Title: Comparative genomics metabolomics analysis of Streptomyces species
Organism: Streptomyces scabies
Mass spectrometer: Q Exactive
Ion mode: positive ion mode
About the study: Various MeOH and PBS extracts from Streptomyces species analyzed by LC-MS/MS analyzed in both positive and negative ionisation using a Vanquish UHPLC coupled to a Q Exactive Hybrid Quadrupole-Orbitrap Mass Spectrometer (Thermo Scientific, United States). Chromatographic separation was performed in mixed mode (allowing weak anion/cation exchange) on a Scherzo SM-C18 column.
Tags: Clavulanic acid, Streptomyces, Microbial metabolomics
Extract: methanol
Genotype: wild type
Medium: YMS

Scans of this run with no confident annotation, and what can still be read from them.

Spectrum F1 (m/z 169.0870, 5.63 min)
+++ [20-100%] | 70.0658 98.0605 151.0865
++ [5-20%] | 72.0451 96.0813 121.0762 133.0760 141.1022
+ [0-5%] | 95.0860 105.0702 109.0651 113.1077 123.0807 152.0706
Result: By mass alone: 98.0605 C5H8NO+, 96.0813 C6H10N+.

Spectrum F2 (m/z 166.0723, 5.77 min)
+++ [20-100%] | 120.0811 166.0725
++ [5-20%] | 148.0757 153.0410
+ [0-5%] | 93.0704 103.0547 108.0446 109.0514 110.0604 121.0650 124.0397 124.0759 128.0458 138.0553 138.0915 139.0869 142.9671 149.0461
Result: Ion formula probably C6H8N5O+.

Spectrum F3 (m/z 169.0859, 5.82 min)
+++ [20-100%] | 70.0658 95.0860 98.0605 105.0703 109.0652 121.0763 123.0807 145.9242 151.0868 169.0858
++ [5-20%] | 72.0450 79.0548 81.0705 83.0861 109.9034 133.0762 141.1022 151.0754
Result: Neutral losses: CH2O2 to 123.0807, C2H4O2 to 109.0652, CH2O2 + H2O to 105.0703, C2H2O3 to 95.0860. By mass alone: 123.0807 C8H11O+, 121.0763 C7H9N2+, 109.0652 C7H9O+, 105.0703 C8H9+, 98.0605 C5H8NO+, 95.0860 C7H11+, 83.0861 C6H11+, 81.0705 C6H9+, 79.0548 C6H7+.

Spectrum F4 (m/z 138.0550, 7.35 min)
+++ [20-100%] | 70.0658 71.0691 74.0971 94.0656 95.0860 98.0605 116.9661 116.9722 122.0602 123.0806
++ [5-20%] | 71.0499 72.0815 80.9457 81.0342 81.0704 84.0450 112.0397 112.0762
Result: Ion formula probably C7H8NO2+. Much of the strong signal is not assigned to this ion.

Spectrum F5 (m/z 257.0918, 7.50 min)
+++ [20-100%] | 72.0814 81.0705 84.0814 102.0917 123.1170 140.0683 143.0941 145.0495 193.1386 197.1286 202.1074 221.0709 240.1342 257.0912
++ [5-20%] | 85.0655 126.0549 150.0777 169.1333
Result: Composition C14H13N2O3+; not identified further. This scan alone may not settle the call.

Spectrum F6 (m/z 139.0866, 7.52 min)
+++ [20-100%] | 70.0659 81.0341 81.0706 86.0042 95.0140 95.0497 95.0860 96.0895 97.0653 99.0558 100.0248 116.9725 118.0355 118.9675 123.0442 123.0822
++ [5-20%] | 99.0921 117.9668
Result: Ion formula probably C7H11N2O+. Much of the strong signal is not assigned to this ion.

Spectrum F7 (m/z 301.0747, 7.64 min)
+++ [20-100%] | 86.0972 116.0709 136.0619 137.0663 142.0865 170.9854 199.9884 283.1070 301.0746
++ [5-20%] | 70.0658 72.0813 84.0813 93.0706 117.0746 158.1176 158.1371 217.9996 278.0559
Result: By mass alone: 84.0813 C5H10N+, 72.0813 C4H10N+.

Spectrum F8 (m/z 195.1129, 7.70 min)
+++ [20-100%] | 70.0658 [C4H8N+ (loss of C6H7NO2)] 98.0605 [C5H8NO+ (loss of C5H7NO)] 195.1128 [C10H15N2O2+ precursor]
+ [0-5%] | 121.0762 [C7H9N2+ (loss of C3H6O2)] 177.1387
Result: [M+H]+ of C10H14N2O2; a weak lead is O=C1C2CCCN2C(=O)C2CCCN12 or something close to it.
Candidates for C10H14N2O2 [M+H]+, with the chance of each: O=C1C2CCCN2C(=O)C2CCCN12 65%; not listed 35%

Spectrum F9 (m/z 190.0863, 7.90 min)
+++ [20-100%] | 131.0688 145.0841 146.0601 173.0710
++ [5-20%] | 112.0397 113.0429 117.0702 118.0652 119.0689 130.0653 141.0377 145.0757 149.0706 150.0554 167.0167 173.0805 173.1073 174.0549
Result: Ion C11H12NO2+, likely [M+H]+ of C11H11NO2; structure open. Much of the strong signal is not assigned to this ion.

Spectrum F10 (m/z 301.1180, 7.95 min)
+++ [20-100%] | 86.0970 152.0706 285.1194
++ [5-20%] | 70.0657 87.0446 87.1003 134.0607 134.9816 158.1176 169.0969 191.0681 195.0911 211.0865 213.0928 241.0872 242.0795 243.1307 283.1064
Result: Ion formula probably C16H17N2O4+.

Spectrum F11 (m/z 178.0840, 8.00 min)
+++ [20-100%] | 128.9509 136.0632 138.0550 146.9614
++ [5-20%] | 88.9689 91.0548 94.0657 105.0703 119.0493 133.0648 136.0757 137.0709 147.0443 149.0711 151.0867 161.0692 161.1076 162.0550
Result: By mass alone: 137.0709 C7H9N2O+, 136.0757 C8H10NO+, 94.0657 C6H8N+. Possible markers: 136.0757 (tyrosine immonium).

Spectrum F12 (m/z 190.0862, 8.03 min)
+++ [20-100%] | 107.0608 128.1071 134.0601 [C8H8NO+ (loss of C3H4O)] 140.0343 146.0601 [C9H8NO+ (loss of C2H4O)] 150.0660 164.0705 [C9H10NO2+ (loss of C2H2)] 174.0548 [C10H8NO2+ (loss of CH4)] 174.0671 [C11H10O2+•] 177.0420
++ [5-20%] | 86.0606 [C4H8NO+ (loss of C7H4O)] 91.0547 [C7H7+ (loss of C4H5NO2)] 109.0402 112.0396 [C5H6NO2+ (loss of C6H6)] 121.0284 [C7H5O2+ (loss of C4H7N)] 133.0649 [C9H9O+ (loss of C2H3NO)] 149.0475 [C8H7NO2+•] 150.0916
Result: Ion formula probably C11H12NO2+.

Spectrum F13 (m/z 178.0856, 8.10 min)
+++ [20-100%] | 160.0756 [C10H10NO+ (loss of H2O)] 178.0858 [C10H12NO2+ precursor]
++ [5-20%] | 91.0547 [C7H7+ (loss of C3H5NO2)] 108.0813 [C7H10N+ (loss of C3H2O2)] 118.0655 [C8H8N+ (loss of C2H4O2)] 119.0495 [C8H7O+ (loss of C2H5NO)] 122.0604 [C7H8NO+ (loss of C3H4O)] 132.0447 [C8H6NO+ (loss of C2H6O)] 132.0808 [C9H10N+ (loss of CH2O2)] 136.0505 136.0757 [C8H10NO+ (loss of C2H2O)] 147.9756 150.0547 [C8H8NO2+ (loss of C2H4)] 150.0912 [C9H12NO+ (loss of CO)]
+ [0-5%] | 105.0706 [C8H9+ (loss of C2H3NO2)] 106.0653 [C7H8N+ (loss of C3H4O2)] 117.0577 160.0510
Result: Ion formula probably C10H12NO2+. This scan alone may not settle the call.
Candidates for C10H11NO2 [M+H]+, with the chance of each: 2-oxo-N-(p-tolyl)propanamide, CC(=O)C(=O)Nc1ccc(C)cc1 14%; not listed 86%

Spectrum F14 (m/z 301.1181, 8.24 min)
+++ [20-100%] | 105.0702 [C8H9+ (loss of C8H8N2O4)] 110.0606 [C6H8NO+ (loss of C10H9NO3)] 134.9818 138.0549 [C7H8NO2+ (loss of C9H9NO2)] 144.1020 149.0714 [C8H9N2O+ (loss of C8H8O3)] 150.0745 154.0816 175.0869 [C10H11N2O+ (loss of C6H6O3)] 229.1338 [C14H17N2O+ (loss of C2O3)] 257.1281 [C15H17N2O2+ (loss of CO2)] 275.1390 285.1147 285.1578
++ [5-20%] | 84.0815 [C5H10N+] 109.0650 [C7H9O+ (loss of C9H8N2O3)] 130.0650 [C9H8N+ (loss of C7H9NO4)] 286.1066
Result: Composition C16H17N2O4+; not identified further. Class: Harmala alkaloids. This scan alone may not settle the call.

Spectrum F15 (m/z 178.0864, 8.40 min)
+++ [20-100%] | 80.0501 [C5H6N+ (loss of C5H6O2)] 101.0601 [C5H9O2+ (loss of C5H3N)] 106.0655 [C7H8N+ (loss of C3H4O2)] 108.0448 [C6H6NO+ (loss of C4H6O)] 121.0650 [C8H9O+ (loss of C2H3NO)] 134.0601 [C8H8NO+ (loss of C2H4O)] 150.0914 [C9H12NO+ (loss of CO)] 152.0706 [C8H10NO2+ (loss of C2H2)] 162.0550 [C9H8NO2+ (loss of CH4)]
++ [5-20%] | 94.0292 [C5H4NO+ (loss of C5H8O)] 94.0657 [C6H8N+ (loss of C4H4O2)] 110.0605 [C6H8NO+ (loss of C4H4O)] 120.0810 [C8H10N+ (loss of C2H2O2)] 134.0966 [C9H12N+ (loss of CO2)] 137.0473 [C7H7NO2+•] 138.0551 [C7H8NO2+ (loss of C3H4)] 162.0815 162.0919
Result: [M+H-H2O]+ of C10H13NO3; a weak lead is N-Acetyldopamine, CC(=O)NCCc1ccc(O)c(O)c1 or something close to it.
Candidates for C10H13NO3 [M+H-H2O]+, with the chance of each: N-Acetyldopamine, CC(=O)NCCc1ccc(O)c(O)c1 30%; 2-hydroxy-N-[2-(4-hydroxyphenyl)ethyl]acetamide, O=C(CO)NCCc1ccc(O)cc1 (in silico) 3%; not listed 67%
